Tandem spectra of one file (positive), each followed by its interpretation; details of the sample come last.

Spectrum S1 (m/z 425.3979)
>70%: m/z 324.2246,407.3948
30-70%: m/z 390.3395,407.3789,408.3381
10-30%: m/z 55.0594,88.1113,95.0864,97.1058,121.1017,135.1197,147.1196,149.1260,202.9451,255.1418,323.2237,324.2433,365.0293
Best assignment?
Fragments with one fitting formula: 121.1017 C9H13+, 95.0864 C7H11+, 88.1113 C5H14N+. tR 3.0 min.

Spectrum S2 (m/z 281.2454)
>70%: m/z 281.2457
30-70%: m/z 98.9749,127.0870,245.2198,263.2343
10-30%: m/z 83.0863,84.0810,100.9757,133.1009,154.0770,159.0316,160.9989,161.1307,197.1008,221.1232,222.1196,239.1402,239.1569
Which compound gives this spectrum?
Neutral losses: H2O to 263.2343. tR 3.0 min.

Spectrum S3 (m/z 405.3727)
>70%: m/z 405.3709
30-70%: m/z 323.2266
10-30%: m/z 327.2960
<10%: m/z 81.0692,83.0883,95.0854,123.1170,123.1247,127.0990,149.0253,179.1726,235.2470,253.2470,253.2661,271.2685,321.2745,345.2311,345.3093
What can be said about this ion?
Fragments with one fitting formula: 123.1170 C9H15+, 95.0854 C7H11+. tR 3.2 min.

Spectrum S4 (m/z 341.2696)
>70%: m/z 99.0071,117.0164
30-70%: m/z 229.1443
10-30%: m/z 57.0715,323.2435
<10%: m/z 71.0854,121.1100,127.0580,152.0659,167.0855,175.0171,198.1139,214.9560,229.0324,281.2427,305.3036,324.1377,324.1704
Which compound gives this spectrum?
Fragments with one fitting formula: 99.0071 C4H3O3+, 71.0854 C5H11+. tR 3.5 min.

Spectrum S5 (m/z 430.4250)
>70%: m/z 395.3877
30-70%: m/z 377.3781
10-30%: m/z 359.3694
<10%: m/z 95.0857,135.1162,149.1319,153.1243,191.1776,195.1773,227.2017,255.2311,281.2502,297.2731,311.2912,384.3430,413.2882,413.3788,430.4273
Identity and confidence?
Neutral losses: H2O + NH3 to 395.3877. Candidate ion formulas, none certain: C26H56NO3+ 0.54. If right, neutral C26H55NO3, [M+H]+. Assuming C26H56NO3+: fragment formulas: 395.3877 C26H51O2+, 377.3781 C26H49O+, 149.1319 C11H17+. tR 3.7 min.

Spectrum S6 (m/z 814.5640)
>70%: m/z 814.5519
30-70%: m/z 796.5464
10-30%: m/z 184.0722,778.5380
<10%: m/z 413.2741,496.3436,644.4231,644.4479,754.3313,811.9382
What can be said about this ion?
Neutral losses: 2 H2O to 778.5380. Tentative composition C44H81NO10P+. Class: Glycerophospholipids. tR 3.7 min.

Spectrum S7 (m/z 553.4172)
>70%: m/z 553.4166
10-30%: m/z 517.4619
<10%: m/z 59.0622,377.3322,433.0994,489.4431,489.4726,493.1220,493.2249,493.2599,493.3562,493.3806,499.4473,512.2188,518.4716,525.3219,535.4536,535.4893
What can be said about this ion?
Tentative composition C31H57N2O6+. Another ion of the same compound would help confirm this. tR 3.9 min.

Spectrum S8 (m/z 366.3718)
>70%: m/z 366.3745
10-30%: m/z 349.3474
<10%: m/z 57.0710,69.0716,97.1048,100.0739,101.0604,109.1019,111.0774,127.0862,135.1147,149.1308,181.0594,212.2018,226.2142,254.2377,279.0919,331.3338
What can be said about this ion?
Neutral losses: H2O + NH3 to 331.3338. Likely the lipid FA 24:1 amide (C24H47NO, [M+H]+). tR 5.4 min.

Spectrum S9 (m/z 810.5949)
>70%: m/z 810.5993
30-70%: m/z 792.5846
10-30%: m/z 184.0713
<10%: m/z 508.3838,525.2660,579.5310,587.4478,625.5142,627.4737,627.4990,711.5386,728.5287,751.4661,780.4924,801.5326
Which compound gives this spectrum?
Neutral losses: H2O to 792.5846. Likely the lipid PC 38:4 (C46H84NO8P, [M+H]+). A better scan would help confirm this. tR 5.5 min.

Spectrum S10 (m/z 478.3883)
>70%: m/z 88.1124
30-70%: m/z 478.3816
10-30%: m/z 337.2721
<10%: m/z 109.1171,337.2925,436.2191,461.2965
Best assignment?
Fragments with one fitting formula: 88.1124 C5H14N+. Candidate ion formulas, none certain: C29H52NO4+ 0.53. tR 6.0 min.

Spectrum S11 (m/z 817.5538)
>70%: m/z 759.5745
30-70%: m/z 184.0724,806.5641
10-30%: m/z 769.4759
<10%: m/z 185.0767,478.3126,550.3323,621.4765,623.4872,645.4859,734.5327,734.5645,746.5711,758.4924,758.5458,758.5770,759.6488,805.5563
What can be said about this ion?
Tentative composition C45H80NNaO8P+. The selected precursor is its M+1 isotope peak. tR 6.1 min.

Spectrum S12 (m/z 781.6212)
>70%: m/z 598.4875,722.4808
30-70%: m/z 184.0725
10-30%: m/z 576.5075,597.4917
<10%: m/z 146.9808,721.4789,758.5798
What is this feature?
Main product ions: 597.4917 C31H70N2O6P+, 576.5075 C33H71NO4P+, 184.0725 C5H15NO4P+. Composition C45H86N2O6P+; not identified further. tR 6.3 min.

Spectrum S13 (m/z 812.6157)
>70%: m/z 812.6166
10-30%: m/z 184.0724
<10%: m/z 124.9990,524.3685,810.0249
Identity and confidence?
Likely formula C46H86NO8P ([M+H]+, ion C46H87NO8P+). Class: Glycerophospholipids. tR 7.2 min.

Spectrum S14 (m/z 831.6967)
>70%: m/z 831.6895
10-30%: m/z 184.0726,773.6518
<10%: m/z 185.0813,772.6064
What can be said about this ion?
Tentatively the lipid SM 42:1;O3 (C47H95N2O7P, [M+H]+). A better scan would help confirm this. tR 7.6 min.

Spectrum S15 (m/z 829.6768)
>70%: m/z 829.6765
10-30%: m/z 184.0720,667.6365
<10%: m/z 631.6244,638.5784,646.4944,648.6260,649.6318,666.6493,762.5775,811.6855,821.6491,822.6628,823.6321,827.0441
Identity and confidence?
Tentatively the lipid SM 42:2;O3 (C47H93N2O7P, [M+H]+). tR 7.6 min.

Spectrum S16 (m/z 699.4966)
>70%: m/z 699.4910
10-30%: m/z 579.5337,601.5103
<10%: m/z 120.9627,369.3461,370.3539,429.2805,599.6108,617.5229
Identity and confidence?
Composition C37H73NaO8P+; not identified further. tR 8.9 min.

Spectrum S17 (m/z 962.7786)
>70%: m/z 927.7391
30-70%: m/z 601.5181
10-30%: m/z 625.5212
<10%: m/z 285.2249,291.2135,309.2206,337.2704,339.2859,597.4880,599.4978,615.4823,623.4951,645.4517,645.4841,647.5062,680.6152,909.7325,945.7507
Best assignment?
Neutral losses: H2O + NH3 to 927.7391. Tentative composition C59H105NNaO7+. Another ion of the same compound would help confirm this. tR 9.2 min.

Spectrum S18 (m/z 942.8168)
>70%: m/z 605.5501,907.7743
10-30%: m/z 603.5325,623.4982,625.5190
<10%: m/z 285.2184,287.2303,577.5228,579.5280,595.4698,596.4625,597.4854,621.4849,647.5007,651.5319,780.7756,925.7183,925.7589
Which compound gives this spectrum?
Neutral losses: H2O + NH3 to 907.7743. Tentative composition C59H108NO7+. tR 9.6 min.

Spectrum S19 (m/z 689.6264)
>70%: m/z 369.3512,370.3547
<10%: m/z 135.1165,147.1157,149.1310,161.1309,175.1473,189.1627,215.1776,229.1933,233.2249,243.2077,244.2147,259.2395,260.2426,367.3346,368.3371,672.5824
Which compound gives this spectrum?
Tentative composition C48H81O2+. tR 10.4 min.

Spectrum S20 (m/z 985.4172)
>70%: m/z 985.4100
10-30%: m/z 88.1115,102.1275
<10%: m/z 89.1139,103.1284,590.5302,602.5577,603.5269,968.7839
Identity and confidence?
Fragments with one fitting formula: 102.1275 C6H16N+, 88.1115 C5H14N+. tR 10.5 min.

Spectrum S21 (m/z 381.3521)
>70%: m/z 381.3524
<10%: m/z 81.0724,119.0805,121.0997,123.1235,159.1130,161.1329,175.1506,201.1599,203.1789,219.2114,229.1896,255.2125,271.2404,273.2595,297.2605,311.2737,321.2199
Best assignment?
Tentative composition C28H45+. tR 10.9 min.

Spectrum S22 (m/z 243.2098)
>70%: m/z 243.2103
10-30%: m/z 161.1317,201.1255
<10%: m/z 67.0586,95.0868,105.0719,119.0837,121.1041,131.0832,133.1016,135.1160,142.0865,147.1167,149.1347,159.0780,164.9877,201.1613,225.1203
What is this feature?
Neutral losses: C3H6 to 201.1613. Fragments with one fitting formula: 161.1317 C12H17+, 147.1167 C11H15+, 133.1016 C10H13+. tR 11.3 min.

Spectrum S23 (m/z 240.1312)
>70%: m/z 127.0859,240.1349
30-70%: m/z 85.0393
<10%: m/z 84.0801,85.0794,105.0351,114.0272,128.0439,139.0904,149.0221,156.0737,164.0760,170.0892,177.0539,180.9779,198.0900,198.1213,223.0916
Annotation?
Neutral losses: C2H2O to 198.1213. Fragments with one fitting formula: 85.0393 C3H5N2O+. tR 11.4 min.

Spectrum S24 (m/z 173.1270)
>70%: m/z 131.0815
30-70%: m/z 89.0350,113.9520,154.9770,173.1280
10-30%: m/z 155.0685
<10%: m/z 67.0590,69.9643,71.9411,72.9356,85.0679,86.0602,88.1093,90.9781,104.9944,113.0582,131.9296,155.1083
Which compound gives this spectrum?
Tentative composition C8H17N2O2+. tR 11.5 min.
Structure candidates for C8H16N2O2 [M+H]+, most likely first: N,N'-di(propan-2-yl)oxamide, CC(C)NC(=O)C(=O)NC(C)C 39%; none of these 61%

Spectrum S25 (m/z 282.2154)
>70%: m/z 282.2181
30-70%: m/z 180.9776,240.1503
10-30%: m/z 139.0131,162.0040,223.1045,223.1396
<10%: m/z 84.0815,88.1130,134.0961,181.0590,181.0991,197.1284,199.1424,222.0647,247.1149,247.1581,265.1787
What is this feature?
Fragments with one fitting formula: 134.0961 C9H12N+, 88.1130 C5H14N+, 84.0815 C5H10N+. tR 12.7 min.

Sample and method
Organism or sample type: Homo sapiens
This injection: material: plasma
Project: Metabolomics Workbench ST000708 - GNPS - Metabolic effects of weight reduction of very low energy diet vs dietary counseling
